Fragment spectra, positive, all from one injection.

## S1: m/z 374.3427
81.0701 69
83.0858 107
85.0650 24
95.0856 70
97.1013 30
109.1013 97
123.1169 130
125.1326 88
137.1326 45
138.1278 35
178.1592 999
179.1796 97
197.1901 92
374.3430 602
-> Best ion formula, uncertain: C25H44NO+. Estimated probability 0.64. RT = 297 s.
Peaks:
374.3430 C25H44NO+ (precursor)
197.1901 C13H25O+ loss of C12H19N
179.1796 C13H23+ loss of C12H21NO
178.1592 C12H20N+ loss of C13H24O
137.1326 C10H17+
125.1326 C9H17+
123.1169 C9H15+
109.1013 C8H13+
95.0856 C7H11+
83.0858 C6H11+
81.0701 C6H9+

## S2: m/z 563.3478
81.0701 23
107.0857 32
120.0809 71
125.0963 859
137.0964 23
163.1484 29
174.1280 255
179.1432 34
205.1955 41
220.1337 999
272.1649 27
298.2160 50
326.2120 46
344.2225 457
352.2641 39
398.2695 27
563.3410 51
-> Best ion formula, uncertain: C34H47N2O5+. Estimated probability 0.63. RT = 297 s.
Peaks:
344.2225 C21H30NO3+
326.2120 C21H28NO2+
298.2160 C20H28NO+
220.1337 C13H18NO2+
205.1955 C15H25+
174.1280 C12H16N+
125.0963 C8H13O+
120.0809 C8H10N+

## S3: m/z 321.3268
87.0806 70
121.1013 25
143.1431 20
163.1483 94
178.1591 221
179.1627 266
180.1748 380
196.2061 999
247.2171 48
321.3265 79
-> Best ion formula, uncertain: C21H41N2+. Estimated probability 0.81. RT = 298 s.
Peaks:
321.3265 C21H41N2+ (precursor)
196.2061 C13H26N+ loss of C8H15N
180.1748 C12H22N+ loss of C9H19N
178.1591 C12H20N+ loss of C9H21N
163.1483 C12H19+ loss of C9H22N2

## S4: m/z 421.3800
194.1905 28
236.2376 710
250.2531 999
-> Candidate ion formulas, none certain: C26H49N2O2+ (95% of fragment height). The first would be C26H48N2O2 as [M+H]+. Assuming C26H49N2O2+: main product ions: 250.2531 C17H32N+, 236.2376 C16H30N+. RT = 299 s

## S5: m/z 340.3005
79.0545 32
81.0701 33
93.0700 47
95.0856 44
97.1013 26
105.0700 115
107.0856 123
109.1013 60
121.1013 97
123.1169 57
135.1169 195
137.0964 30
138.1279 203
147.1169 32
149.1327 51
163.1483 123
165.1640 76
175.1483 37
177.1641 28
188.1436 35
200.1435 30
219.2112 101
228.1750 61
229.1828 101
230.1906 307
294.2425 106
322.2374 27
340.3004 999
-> Best ion formula, uncertain: C24H38N+. Estimated probability 0.60. RT = 300 s.
Peaks:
340.3004 C24H38N+ (precursor)
230.1906 C16H24N+ loss of C8H14
229.1828 C16H23N+•
228.1750 C16H22N+ loss of C8H16
219.2112 C16H27+ loss of C8H11N
200.1435 C14H18N+ loss of C10H20
188.1436 C13H18N+ loss of C11H20
177.1641 C13H21+ loss of C11H17N
175.1483 C13H19+ loss of C11H19N
165.1640 C12H21+ loss of C12H17N
163.1483 C12H19+ loss of C12H19N
149.1327 C11H17+ loss of C13H21N
147.1169 C11H15+ loss of C13H23N
138.1279 C9H16N+
135.1169 C10H15+
123.1169 C9H15+
121.1013 C9H13+
109.1013 C8H13+
107.0856 C8H11+
105.0700 C8H9+
97.1013 C7H13+
95.0856 C7H11+
93.0700 C7H9+
81.0701 C6H9+
79.0545 C6H7+

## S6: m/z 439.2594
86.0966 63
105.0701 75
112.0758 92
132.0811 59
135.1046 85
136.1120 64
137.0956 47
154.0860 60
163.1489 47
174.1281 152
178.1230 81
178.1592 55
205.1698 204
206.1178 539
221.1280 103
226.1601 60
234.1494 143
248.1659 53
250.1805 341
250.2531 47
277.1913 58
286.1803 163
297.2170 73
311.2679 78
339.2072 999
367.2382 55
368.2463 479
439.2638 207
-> Candidate ion formulas, none certain: C26H35N2O4+ (96% of fragment height). The first would be C26H34N2O4 as [M+H]+. Assuming C26H35N2O4+: fragments: 367.2382 C23H31N2O2+, 339.2072 C21H27N2O2+, 297.2170 C16H29N2O3+, 286.1803 C18H24NO2+, 277.1913 C16H25N2O2+, 250.1805 C15H24NO2+, 248.1659 C15H22NO2+, 234.1494 C14H20NO2+, 226.1601 C16H20N+, 221.1280 C12H17N2O2+, 206.1178 C12H16NO2+, 205.1698 C13H21N2+, 178.1592 C12H20N+, 178.1230 C11H16NO+, 174.1281 C12H16N+, 163.1489 C12H19+, 154.0860 C8H12NO2+, 137.0956 C9H13O+, 136.1120 C9H14N+, 132.0811 C9H10N+, 112.0758 C6H10NO+, 105.0701 C8H9+, 86.0966 C5H12N+. RT = 301 s

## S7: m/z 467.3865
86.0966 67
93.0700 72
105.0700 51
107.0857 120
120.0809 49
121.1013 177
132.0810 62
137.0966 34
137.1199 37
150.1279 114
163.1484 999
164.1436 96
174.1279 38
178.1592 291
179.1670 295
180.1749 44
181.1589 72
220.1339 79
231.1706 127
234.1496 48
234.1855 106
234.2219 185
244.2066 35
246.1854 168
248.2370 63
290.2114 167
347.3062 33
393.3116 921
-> Small ions: 164.1436 C11H18N+, 163.1484 C12H19+, 150.1279 C10H16N+, 132.0810 C9H10N+, 121.1013 C9H13+, 107.0857 C8H11+, 105.0700 C8H9+, 93.0700 C7H9+, 86.0966 C5H12N+. Candidate ion formulas, none certain: C27H51N2O4+ (95% of fragment height). RT = 301 s

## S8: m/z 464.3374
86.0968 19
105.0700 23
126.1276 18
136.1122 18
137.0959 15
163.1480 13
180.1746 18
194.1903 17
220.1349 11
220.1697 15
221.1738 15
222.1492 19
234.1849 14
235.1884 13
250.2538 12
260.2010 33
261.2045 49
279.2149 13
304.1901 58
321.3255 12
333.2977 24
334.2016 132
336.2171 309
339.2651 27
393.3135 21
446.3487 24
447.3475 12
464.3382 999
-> Small ions: 136.1122 C9H14N+, 126.1276 C8H16N+, 105.0700 C8H9+, 86.0968 C5H12N+. RT = 302 s

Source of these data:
Species: Amycolatopsis
Instrument: Q-Exactive
Study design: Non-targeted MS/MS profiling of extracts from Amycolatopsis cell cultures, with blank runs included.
Preparation in this study: Cell culture extracts analysed by LC-MS/MS on a Q-Exactive instrument.
This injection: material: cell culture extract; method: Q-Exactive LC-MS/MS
Title: Amycolatopsis Extracts
